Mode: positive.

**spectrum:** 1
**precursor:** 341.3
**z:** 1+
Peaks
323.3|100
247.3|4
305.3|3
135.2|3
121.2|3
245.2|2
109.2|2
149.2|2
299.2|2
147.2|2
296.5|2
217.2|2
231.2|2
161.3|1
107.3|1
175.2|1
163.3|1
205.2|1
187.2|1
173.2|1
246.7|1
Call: Tentative composition C23H33O2+. The call may need more than this one scan. Retention 38.1 min. CE 35.

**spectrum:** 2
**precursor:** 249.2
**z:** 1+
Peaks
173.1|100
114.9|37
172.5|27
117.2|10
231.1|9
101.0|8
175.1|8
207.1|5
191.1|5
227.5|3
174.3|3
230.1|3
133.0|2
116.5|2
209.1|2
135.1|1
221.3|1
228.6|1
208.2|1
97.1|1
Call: Tentative composition C13H29O4+. The call may need more than this one scan. Retention 38.1 min. CE 35.

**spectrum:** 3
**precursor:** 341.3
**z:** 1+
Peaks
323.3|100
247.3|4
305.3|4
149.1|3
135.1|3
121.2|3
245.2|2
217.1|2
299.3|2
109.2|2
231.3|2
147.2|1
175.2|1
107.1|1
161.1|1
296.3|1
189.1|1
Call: Tentative composition C23H33O2+. The call may need more than this one scan. Retention 38.2 min. CE 35.

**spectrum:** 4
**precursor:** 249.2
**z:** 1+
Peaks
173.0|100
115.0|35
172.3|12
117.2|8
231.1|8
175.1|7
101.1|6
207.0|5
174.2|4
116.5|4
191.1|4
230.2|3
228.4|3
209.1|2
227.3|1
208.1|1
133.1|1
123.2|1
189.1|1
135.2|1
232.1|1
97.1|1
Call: Tentative composition C13H29O4+. The call may need more than this one scan. Retention 38.2 min. CE 35.

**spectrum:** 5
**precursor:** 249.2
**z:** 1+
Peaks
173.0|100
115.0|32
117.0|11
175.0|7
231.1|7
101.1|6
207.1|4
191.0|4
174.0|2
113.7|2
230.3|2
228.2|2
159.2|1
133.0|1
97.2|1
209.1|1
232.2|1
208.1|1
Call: Tentative composition C13H29O4+. The call may need more than this one scan. Retention 38.2 min. CE 35.

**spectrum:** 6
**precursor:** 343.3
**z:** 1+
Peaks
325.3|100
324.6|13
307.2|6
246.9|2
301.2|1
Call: Tentative composition C20H39O2S+. The call may need more than this one scan. Retention 38.3 min. CE 35.

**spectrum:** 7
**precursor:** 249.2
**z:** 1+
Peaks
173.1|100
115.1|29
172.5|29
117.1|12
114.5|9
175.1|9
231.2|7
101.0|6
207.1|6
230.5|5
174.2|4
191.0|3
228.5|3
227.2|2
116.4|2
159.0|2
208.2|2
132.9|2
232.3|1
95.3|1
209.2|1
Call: Tentative composition C13H29O4+. The call may need more than this one scan. Retention 38.3 min. CE 35.

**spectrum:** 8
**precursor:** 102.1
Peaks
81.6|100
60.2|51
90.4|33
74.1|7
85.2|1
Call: Tentative composition C5H12NO+. This scan alone may not settle the call. Retention 38.3 min. CE 35.

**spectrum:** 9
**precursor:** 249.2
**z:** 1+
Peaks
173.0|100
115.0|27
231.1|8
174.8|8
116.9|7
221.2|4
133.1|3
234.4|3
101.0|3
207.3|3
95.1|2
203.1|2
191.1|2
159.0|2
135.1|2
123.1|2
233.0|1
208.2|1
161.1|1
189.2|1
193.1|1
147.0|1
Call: Tentative composition C13H29O4+. The call may need more than this one scan. Retention 38.3 min. CE 35.

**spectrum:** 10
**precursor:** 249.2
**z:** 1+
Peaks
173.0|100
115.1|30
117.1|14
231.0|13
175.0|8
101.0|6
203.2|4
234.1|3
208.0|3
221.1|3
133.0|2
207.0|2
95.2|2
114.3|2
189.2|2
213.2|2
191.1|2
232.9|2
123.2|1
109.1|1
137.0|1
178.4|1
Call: Tentative composition C13H29O4+. The call may need more than this one scan. Retention 38.4 min. CE 35.

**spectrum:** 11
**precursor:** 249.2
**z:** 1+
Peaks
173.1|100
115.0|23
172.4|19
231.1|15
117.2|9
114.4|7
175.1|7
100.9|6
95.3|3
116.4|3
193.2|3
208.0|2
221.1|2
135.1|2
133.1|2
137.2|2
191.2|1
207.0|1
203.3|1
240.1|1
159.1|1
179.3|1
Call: Likely inorganic or metal-containing ion. This scan alone may not settle the call. Confidence 0.78. Retention 38.4 min. CE 35.

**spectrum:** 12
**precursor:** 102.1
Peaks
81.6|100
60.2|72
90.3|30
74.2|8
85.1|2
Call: Tentative composition C5H12NO+. This scan alone may not settle the call. Retention 38.4 min. CE 35.

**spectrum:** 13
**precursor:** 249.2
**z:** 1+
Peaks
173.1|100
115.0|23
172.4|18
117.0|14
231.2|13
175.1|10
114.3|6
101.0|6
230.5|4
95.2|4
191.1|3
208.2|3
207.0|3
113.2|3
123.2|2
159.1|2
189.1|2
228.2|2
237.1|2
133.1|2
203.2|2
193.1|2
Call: Likely inorganic or metal-containing ion. This scan alone may not settle the call. Confidence 0.78. Retention 38.5 min. CE 35.

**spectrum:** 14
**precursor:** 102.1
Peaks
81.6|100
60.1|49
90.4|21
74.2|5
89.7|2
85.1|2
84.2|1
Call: Tentative composition C5H12NO+. This scan alone may not settle the call. Retention 38.5 min. CE 35.

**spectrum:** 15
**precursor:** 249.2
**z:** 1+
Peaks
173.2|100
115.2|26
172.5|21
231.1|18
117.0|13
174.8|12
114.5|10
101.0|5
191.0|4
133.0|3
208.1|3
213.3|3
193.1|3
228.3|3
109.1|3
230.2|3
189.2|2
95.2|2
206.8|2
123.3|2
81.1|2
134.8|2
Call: Likely inorganic or metal-containing ion. This scan alone may not settle the call. Confidence 0.78. Retention 38.5 min. CE 35.

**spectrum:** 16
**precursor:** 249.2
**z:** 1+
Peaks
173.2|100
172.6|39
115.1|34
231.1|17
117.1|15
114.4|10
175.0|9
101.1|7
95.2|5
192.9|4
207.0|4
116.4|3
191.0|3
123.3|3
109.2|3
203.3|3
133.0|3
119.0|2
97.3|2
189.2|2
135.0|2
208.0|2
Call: Likely inorganic or metal-containing ion. This scan alone may not settle the call. Confidence 0.78. Retention 38.6 min. CE 35.

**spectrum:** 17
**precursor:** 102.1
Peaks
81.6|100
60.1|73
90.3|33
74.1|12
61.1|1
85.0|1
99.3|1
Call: Tentative composition C5H12NO+. This scan alone may not settle the call. Retention 38.6 min. CE 35.

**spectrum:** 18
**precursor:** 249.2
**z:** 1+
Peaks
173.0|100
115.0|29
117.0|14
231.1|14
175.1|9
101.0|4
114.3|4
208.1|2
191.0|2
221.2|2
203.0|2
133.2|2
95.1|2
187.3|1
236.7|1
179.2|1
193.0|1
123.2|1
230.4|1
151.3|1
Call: Likely inorganic or metal-containing ion. This scan alone may not settle the call. Confidence 0.78. Retention 38.6 min. CE 35.

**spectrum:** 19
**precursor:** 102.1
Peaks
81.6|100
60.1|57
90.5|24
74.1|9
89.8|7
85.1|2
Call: Tentative composition C5H12NO+. This scan alone may not settle the call. Retention 38.6 min. CE 35.

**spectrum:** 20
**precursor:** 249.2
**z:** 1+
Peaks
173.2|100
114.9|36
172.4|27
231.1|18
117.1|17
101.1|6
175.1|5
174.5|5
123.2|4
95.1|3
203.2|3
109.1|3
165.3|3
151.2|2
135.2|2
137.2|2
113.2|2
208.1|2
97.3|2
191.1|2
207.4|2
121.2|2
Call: Likely inorganic or metal-containing ion. This scan alone may not settle the call. Confidence 0.78. Retention 38.7 min. CE 35.

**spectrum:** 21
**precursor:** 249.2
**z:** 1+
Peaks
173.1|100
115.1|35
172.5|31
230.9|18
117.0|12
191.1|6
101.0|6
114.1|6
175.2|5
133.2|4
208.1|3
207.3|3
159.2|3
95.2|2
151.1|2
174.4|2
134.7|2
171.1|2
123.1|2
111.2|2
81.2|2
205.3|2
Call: Likely inorganic or metal-containing ion. This scan alone may not settle the call. Confidence 0.78. Retention 38.7 min. CE 35.

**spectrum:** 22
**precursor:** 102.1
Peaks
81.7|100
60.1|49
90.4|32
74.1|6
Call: Tentative composition C5H12NO+. This scan alone may not settle the call. Retention 38.8 min. CE 35.

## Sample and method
Listed for the study as a whole: Physcomitrium patens, blank sample
MS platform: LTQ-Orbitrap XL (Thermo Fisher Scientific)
Sample: strain: Gransden; tissue: gametophore; treatment: control
Dataset: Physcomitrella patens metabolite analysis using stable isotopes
